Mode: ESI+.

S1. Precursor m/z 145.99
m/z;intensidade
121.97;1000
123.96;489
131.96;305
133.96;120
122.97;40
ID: Tentative composition C5H2N2NaS+. What was isolated is the M+1 isotope of that ion. Retention time: 10.3 min.

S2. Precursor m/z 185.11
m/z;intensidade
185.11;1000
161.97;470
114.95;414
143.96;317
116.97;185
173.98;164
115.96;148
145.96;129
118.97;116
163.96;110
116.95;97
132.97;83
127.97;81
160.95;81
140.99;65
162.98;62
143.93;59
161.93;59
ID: Reads as inorganic or metal-containing ion. A better scan would help confirm this. Confidence 0.54. Retention time: 10.4 min.

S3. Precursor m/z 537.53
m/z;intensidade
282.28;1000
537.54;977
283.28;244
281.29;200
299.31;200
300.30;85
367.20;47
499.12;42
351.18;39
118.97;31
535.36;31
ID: Tentative composition C34H69N2O2+. A better scan would help confirm this. Confidence 0.82. Retention time: 10.4 min.
Ranked candidates for C34H68N2O2 [M+H]+: N-[2-(hexadecanoylamino)ethyl]hexadecanamide, CCCCCCCCCCCCCCCC(=O)NCCNC(=O)CCCCCCCCCCCCCCC, p=29%; 2-hexyl-N-[2-(2-hexyldecanoylamino)ethyl]decanamide, CCCCCCCCC(CCCCCC)C(=O)NCCNC(=O)C(CCCCCC)CCCCCCCC, p=4%; none of these, p=67%

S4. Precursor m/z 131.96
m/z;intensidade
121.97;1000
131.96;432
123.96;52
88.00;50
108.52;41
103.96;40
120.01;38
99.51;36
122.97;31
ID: Reads as inorganic or metal-containing ion. A better scan would help confirm this. Confidence 0.62. Retention time: 10.4 min.

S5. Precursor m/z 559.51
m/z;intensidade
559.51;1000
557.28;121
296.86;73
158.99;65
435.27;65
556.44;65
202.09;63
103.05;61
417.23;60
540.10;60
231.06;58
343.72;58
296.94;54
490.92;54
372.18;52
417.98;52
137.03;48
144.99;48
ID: Tentative composition C34H68N2NaO2+. This ion alone may not settle the call. Retention time: 10.3 min.

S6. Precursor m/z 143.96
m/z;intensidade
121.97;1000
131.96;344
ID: Reads as inorganic or metal-containing ion. A better scan would help confirm this. Confidence 0.64. Retention time: 10.4 min.

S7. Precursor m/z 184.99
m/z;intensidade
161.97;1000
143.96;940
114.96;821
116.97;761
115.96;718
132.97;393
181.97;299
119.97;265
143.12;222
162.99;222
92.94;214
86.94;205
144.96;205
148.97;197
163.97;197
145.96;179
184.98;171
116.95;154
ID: Reads as inorganic or metal-containing ion. A better scan would help confirm this. Confidence 0.66. Retention time: 10.4 min.

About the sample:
This injection: blank injection
